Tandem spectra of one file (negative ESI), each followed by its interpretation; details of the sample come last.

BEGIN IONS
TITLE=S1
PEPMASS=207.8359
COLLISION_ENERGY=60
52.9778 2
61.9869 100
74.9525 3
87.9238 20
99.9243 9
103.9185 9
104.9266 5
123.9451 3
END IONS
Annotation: Likely inorganic or metal-containing ion. Confidence 0.80. The spectrum may be mixed. Elutes at 12 s.

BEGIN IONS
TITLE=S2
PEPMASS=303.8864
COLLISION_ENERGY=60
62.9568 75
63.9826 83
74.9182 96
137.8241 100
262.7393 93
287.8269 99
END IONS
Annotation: Likely inorganic or metal-containing ion. Confidence 0.65. Elutes at 49 s.

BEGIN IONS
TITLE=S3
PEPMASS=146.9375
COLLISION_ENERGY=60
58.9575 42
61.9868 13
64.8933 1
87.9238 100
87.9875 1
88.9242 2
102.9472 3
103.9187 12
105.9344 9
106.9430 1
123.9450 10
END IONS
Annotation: Likely inorganic or metal-containing ion. Confidence 0.80. Elutes at 49 s.

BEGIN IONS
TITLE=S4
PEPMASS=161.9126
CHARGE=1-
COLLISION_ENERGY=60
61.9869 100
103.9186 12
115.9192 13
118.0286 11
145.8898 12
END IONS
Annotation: Likely inorganic or metal-containing ion. Confidence 0.80. Elutes at 49 s.

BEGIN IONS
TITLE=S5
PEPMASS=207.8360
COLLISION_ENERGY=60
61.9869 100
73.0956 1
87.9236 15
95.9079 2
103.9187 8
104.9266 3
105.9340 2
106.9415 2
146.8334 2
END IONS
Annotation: Likely inorganic or metal-containing ion. Confidence 0.80. The spectrum may be mixed. Elutes at 52 s.

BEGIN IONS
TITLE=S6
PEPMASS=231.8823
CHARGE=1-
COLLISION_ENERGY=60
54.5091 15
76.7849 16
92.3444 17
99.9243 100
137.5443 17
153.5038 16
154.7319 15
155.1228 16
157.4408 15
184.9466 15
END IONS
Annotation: Likely inorganic or metal-containing ion. A better scan would help confirm this. Confidence 0.78. Elutes at 54 s.

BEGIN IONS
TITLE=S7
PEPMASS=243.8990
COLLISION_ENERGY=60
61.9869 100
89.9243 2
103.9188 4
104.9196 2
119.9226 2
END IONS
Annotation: Likely inorganic or metal-containing ion. A better scan would help confirm this. Confidence 0.78. Elutes at 58 s.

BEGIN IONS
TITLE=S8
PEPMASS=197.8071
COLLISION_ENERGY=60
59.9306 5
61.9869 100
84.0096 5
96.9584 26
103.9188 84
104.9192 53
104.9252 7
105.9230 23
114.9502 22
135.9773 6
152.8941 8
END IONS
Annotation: Likely inorganic or metal-containing ion. Confidence 0.80. Elutes at 58 s.

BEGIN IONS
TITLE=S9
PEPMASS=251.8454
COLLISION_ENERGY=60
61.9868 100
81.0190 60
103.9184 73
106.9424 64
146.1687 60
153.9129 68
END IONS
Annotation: Likely inorganic or metal-containing ion. Confidence 0.65. Elutes at 60 s.

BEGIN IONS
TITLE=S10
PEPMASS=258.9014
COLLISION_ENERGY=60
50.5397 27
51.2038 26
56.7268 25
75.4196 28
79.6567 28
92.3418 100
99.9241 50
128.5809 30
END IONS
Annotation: Likely inorganic or metal-containing ion. A better scan would help confirm this. Confidence 0.78. Elutes at 62 s.

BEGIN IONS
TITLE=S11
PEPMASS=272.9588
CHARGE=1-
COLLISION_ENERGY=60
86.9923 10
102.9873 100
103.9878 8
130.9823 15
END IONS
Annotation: Likely inorganic or metal-containing ion. Confidence 0.80. Elutes at 68 s.

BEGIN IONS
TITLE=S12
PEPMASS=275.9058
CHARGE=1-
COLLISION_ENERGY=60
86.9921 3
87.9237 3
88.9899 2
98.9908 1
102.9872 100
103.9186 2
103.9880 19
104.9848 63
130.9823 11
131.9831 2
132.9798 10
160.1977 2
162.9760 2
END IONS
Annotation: Likely inorganic or metal-containing ion. Confidence 0.80. Elutes at 69 s.

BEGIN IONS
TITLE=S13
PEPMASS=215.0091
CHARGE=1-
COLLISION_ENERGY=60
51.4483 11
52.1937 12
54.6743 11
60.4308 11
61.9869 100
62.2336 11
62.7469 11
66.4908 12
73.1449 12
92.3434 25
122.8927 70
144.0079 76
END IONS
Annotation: Likely inorganic or metal-containing ion. Confidence 0.80. Elutes at 70 s.

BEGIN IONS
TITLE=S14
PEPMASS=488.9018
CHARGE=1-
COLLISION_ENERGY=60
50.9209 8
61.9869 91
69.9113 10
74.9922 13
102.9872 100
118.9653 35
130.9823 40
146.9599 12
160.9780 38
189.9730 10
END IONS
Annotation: Likely inorganic or metal-containing ion. Confidence 0.80. Elutes at 73 s.

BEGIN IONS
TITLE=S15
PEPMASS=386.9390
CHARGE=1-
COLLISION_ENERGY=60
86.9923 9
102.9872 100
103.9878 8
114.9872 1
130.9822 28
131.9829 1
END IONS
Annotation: Likely inorganic or metal-containing ion. Confidence 0.80. Elutes at 73 s.

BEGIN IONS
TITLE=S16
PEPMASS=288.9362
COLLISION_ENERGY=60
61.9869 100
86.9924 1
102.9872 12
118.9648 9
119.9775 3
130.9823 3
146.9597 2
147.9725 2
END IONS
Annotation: Likely inorganic or metal-containing ion. Confidence 0.80. Elutes at 75 s.

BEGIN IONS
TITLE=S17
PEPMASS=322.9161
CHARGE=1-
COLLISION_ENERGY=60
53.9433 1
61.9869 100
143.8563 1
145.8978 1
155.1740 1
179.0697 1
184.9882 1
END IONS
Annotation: Likely inorganic or metal-containing ion. Confidence 0.65. Elutes at 75 s.

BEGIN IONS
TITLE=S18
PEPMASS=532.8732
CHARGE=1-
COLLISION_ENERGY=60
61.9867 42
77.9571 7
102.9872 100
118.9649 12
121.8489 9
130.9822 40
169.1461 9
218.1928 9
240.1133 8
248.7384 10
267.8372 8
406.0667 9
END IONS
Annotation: Likely inorganic or metal-containing ion. Confidence 0.80. Elutes at 75 s.

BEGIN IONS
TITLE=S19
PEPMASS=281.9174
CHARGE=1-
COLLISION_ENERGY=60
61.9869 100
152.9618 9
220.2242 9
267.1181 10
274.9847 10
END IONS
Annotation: Likely inorganic or metal-containing ion. Confidence 0.65. Elutes at 77 s.

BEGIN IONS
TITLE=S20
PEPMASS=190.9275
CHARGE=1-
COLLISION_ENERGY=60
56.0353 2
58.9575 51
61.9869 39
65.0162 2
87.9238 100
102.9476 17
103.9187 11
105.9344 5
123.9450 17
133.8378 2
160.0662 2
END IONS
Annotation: Likely inorganic or metal-containing ion. Confidence 0.80. Elutes at 83 s.

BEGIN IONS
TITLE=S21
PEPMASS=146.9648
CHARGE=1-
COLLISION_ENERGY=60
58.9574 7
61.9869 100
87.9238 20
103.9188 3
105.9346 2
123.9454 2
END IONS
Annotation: Likely inorganic or metal-containing ion. A better scan would help confirm this. Confidence 0.78. Elutes at 83 s.

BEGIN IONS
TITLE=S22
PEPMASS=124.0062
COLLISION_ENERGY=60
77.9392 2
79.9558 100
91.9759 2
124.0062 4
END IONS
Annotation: Likely inorganic or metal-containing ion. A better scan would help confirm this. Confidence 0.78. Elutes at 90 s.

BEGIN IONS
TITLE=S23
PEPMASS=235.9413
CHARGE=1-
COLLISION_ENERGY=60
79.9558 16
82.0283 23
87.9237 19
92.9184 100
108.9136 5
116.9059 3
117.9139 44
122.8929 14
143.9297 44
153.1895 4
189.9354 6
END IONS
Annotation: Likely inorganic or metal-containing ion. Confidence 0.80. Elutes at 90 s.

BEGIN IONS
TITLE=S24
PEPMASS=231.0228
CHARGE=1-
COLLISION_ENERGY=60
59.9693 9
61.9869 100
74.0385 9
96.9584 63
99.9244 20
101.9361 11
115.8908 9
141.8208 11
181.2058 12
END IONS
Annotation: Likely inorganic or metal-containing ion. Confidence 0.80. The spectrum may be mixed. Elutes at 92 s.

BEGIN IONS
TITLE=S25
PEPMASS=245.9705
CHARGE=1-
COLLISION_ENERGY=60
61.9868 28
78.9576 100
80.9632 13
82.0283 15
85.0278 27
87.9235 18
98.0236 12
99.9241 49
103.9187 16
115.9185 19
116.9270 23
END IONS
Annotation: Likely inorganic or metal-containing ion. Confidence 0.80. Elutes at 92 s.

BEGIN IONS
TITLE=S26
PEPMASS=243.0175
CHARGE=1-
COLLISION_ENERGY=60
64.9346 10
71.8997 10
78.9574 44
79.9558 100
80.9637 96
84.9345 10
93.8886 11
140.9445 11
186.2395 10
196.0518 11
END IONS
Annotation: Likely inorganic or metal-containing ion. Confidence 0.80. Elutes at 92 s.

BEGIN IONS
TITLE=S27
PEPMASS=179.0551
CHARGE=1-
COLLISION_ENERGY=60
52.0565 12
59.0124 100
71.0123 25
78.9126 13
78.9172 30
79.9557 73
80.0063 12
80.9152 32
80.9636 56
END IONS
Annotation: Likely inorganic or metal-containing ion. A better scan would help confirm this. Confidence 0.78. Elutes at 94 s.

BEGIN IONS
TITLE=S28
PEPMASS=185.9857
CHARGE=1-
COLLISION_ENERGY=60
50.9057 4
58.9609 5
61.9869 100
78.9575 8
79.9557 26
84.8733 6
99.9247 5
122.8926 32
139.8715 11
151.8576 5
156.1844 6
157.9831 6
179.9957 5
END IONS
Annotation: Likely inorganic or metal-containing ion. Confidence 0.80. Elutes at 94 s.

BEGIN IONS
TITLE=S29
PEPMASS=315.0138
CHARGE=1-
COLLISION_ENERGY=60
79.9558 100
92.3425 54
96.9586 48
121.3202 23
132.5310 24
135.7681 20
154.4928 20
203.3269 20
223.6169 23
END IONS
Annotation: Likely inorganic or metal-containing ion. A better scan would help confirm this. Confidence 0.78. Elutes at 94 s.

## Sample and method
Organism or sample type: Rattus norvegicus
Acquired on: Thermo Q Exactive Orbitrap
Sample: health: CCl4-induced liver fibrosis; material: feces; dose: 100 mg/kg body weight; time: 2 weeks; treatment: 40% CCl4 + corn oil(Two times each week)
Study: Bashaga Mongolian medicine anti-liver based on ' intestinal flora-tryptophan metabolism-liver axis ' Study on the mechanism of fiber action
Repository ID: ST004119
